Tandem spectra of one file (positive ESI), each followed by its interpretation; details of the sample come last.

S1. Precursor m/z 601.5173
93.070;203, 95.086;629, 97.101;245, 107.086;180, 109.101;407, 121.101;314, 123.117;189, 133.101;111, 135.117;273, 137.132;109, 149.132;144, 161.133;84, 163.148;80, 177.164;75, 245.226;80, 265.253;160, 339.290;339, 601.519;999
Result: C39H69O4+; most likely C39H70O5 as [M+H-H2O]+. No structure assigned. RT = 49.3 min.
Annotated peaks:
- m/z 93.070 C7H9+
- m/z 95.086 C7H11+
- m/z 97.101 C7H13+
- m/z 107.086 C8H11+
- m/z 109.101 C8H13+
- m/z 121.101 C9H13+
- m/z 123.117 C9H15+
- m/z 133.101 C10H13+
- m/z 135.117 C10H15+
- m/z 137.132 C10H17+
- m/z 149.132 C11H17+
- m/z 161.133 C12H17+
- m/z 163.148 C12H19+
- m/z 177.164 C13H21+
- m/z 245.226 C18H29+
- m/z 265.253 C18H33O+
- m/z 339.290 C21H39O3+
- m/z 601.519 precursor

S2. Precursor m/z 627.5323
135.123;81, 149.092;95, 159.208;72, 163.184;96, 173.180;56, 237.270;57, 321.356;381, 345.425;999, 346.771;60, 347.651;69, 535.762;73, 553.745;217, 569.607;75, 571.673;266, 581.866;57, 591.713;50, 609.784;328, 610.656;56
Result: Composition C41H71O4+; not identified further. A better scan would help confirm this. RT = 49.4 min

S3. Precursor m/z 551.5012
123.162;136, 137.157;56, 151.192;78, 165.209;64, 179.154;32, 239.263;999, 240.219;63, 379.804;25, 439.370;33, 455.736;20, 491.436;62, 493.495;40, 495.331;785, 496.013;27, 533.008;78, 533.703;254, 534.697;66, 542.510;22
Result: Composition C35H67O4+; not identified further. A better scan would help confirm this. RT = 49.4 min

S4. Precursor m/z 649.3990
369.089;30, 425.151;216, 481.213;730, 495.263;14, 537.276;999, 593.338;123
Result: Neutral losses: C4H8 to 593.338. Tentative formulas, best first: C29H61O15+, score 0.20; C40H58O5P+, score 0.12. RT = 49.4 min

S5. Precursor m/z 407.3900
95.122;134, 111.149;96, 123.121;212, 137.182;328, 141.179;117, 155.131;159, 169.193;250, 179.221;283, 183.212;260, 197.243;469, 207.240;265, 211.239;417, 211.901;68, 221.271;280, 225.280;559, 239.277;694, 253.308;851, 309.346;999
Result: Best ion formula, uncertain: C27H51O2+. A better scan would help confirm this. Some main peaks are unassigned, so the spectrum may be mixed. RT = 49.4 min

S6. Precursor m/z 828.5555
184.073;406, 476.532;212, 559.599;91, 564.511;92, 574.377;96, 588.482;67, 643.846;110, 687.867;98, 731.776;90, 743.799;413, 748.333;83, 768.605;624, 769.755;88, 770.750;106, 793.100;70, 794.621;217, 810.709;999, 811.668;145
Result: Best ion formula, uncertain: C48H79NO8P+. Some main peaks are unassigned, so the spectrum may be mixed. RT = 49.4 min

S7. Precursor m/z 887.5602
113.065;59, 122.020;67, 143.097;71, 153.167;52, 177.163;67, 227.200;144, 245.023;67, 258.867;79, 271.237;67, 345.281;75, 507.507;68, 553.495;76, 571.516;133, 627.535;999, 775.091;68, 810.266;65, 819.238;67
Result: C47H84O13P+; most likely C47H83O13P as [M+H]+. No structure assigned. Likely class: Glycerophospholipids. RT = 49.5 min.
Annotated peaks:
- m/z 177.163 C13H21+
- m/z 227.200 C14H27O2+
- m/z 345.281 C23H37O2+
- m/z 553.495 C38H65O2+
- m/z 627.535 C41H71O4+

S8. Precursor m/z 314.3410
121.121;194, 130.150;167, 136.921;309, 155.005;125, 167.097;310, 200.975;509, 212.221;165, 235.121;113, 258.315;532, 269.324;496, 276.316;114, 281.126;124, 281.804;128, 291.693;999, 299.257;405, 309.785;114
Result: Best ion formula, uncertain: C20H44NO+. A better scan would help confirm this. Some main peaks are unassigned, so the spectrum may be mixed. RT = 49.5 min

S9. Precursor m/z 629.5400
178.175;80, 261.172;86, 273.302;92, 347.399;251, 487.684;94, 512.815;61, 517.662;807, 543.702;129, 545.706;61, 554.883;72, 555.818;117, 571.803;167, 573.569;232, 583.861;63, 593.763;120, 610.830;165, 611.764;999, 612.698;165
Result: Best ion formula, uncertain: C41H71O4+. What was isolated is the M+2 isotope of that ion. RT = 49.6 min

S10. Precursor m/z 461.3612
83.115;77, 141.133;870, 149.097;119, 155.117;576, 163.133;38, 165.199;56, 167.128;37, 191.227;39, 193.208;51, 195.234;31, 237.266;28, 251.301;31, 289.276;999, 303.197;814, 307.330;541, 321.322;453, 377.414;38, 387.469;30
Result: Composition C29H49O4+; not identified further. A better scan would help confirm this. Some main peaks are unassigned, so the spectrum may be mixed. RT = 49.6 min

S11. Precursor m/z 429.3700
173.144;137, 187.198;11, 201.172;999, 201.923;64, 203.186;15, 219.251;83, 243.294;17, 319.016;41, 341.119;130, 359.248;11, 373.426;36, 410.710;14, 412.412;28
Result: Best ion formula, uncertain: C29H49O2+. A better scan would help confirm this. RT = 49.7 min

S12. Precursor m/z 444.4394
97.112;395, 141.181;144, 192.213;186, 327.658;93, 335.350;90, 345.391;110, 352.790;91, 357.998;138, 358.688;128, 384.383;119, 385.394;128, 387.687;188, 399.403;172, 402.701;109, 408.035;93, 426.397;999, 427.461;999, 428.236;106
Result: Best ion formula, uncertain: C27H58NO3+. A better scan would help confirm this. Some main peaks are unassigned, so the spectrum may be mixed. RT = 49.7 min

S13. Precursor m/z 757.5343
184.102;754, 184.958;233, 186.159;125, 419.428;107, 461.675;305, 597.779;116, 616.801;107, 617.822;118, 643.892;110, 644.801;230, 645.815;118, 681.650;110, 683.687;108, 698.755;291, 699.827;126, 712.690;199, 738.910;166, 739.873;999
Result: Best ion formula, uncertain: C42H78O9P+. A better scan would help confirm this. Some main peaks are unassigned, so the spectrum may be mixed. RT = 49.9 min

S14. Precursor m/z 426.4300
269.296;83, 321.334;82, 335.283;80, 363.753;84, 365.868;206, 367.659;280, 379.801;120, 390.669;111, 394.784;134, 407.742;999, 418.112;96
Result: Composition C27H56NO2+; not identified further. A better scan would help confirm this. Some main peaks are unassigned, so the spectrum may be mixed. RT = 49.9 min

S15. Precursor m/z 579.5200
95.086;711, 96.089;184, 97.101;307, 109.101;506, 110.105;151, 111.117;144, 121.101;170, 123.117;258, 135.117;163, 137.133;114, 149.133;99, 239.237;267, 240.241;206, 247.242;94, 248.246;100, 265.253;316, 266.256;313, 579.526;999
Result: Low-mass fragments fit 149.133 C11H17+, 137.133 C10H17+, 135.117 C10H15+, 123.117 C9H15+, 121.101 C9H13+, 111.117 C8H15+, 109.101 C8H13+, 97.101 C7H13+, 95.086 C7H11+. RT = 49.9 min

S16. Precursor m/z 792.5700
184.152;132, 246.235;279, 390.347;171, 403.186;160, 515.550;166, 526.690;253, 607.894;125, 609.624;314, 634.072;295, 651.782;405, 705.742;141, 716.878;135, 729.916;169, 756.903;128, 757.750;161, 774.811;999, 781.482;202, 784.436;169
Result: Best ion formula, uncertain: C42H83NO10P+. A better scan would help confirm this. Some main peaks are unassigned, so the spectrum may be mixed. RT = 49.9 min

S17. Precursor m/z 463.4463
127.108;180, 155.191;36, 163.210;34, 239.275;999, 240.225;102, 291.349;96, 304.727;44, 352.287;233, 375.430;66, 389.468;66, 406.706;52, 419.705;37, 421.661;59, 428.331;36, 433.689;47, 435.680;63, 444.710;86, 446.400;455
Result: C27H55N6+; most likely C27H54N6 as [M+H]+. No structure assigned. Likely class: Triazines. A better scan would help confirm this. RT = 50.0 min.
Possible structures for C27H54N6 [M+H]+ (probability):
- CC(C)(C)CC(C)(C)Nc1nc(NC(C)(C)CC(C)(C)C)nc(NC(C)(C)CC(C)(C)C)n1 (0.17)
- CCCCCC(C)(C)Nc1nc(NC(C)(C)CCCCC)nc(NC(C)(C)CCCCC)n1 (0.06)
- CCCCC(CC)CNc1nc(NCC(CC)CCCC)nc(NCC(CC)CCCC)n1 (0.05)
- CCCCCC(C)(C)Nc1nc(N)nc(N(C(C)(C)CCCCC)C(C)(C)CCCCC)n1 (0.05)
- not listed (0.67)
Annotated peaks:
- m/z 239.275 C17H35+

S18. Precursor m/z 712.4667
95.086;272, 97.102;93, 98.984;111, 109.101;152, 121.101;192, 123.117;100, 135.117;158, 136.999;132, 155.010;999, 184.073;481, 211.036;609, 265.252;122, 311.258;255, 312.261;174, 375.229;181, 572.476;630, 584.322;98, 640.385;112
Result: Low-mass fragments fit 135.117 C10H15+, 123.117 C9H15+, 121.101 C9H13+, 109.101 C8H13+, 97.102 C7H13+, 95.086 C7H11+. RT = 50.0 min

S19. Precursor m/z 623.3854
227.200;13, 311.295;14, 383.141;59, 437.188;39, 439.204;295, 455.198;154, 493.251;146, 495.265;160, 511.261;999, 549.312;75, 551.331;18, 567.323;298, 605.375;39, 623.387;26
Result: Neutral losses: C4H8 to 567.323. Tentative formulas, best first: C45H51O2+, score 0.41; C38H56O5P+, score 0.28. RT = 50.1 min

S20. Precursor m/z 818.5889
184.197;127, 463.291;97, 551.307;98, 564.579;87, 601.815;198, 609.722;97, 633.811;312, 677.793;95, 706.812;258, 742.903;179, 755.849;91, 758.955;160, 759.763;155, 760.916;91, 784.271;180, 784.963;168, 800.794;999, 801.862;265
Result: Best ion formula, uncertain: C44H85NO10P+. Some main peaks are unassigned, so the spectrum may be mixed. RT = 50.2 min

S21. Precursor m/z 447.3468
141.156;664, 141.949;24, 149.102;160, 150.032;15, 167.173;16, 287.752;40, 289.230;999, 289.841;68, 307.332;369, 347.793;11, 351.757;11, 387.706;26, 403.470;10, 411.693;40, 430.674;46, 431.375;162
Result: Composition C28H47O4+; not identified further. A better scan would help confirm this. Some main peaks are unassigned, so the spectrum may be mixed. RT = 50.3 min

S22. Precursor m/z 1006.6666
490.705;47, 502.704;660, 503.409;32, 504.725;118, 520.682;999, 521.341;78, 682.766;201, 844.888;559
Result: Composition C52H96NO17+; not identified further. A better scan would help confirm this. Some main peaks are unassigned, so the spectrum may be mixed. RT = 50.3 min

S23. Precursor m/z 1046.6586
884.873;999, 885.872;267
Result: Best ion formula, uncertain: C52H97NNaO18+. A better scan would help confirm this. RT = 50.3 min

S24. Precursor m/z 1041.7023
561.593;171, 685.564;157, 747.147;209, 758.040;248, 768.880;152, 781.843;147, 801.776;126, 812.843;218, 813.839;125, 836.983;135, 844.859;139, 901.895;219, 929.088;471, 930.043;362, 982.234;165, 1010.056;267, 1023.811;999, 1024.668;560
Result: Best ion formula, uncertain: C52H101N2O18+. This ion alone may not settle the call. Some main peaks are unassigned, so the spectrum may be mixed. RT = 50.3 min

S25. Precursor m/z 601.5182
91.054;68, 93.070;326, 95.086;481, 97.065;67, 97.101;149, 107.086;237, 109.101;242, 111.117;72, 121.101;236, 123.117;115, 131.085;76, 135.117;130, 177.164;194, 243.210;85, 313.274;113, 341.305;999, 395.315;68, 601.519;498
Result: Best ion formula, uncertain: C39H69O4+. RT = 50.4 min.
Annotated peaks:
- m/z 91.054 C7H7+
- m/z 93.070 C7H9+
- m/z 95.086 C7H11+
- m/z 97.065 C6H9O+
- m/z 97.101 C7H13+
- m/z 107.086 C8H11+
- m/z 109.101 C8H13+
- m/z 111.117 C8H15+
- m/z 121.101 C9H13+
- m/z 123.117 C9H15+
- m/z 131.085 C10H11+
- m/z 135.117 C10H15+
- m/z 177.164 C13H21+
- m/z 243.210 C18H27+
- m/z 313.274 C19H37O3+
- m/z 341.305 C21H41O3+
- m/z 395.315 C24H43O4+
- m/z 601.519 precursor

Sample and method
Organism or sample type: Homo sapiens
Instrument: LTQ Orbitrap Velos
Treatment: icMERS-CoV infection
Method: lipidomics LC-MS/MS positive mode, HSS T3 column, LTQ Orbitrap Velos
Time: 48 h
Material: primary human airway epithelial cells
Data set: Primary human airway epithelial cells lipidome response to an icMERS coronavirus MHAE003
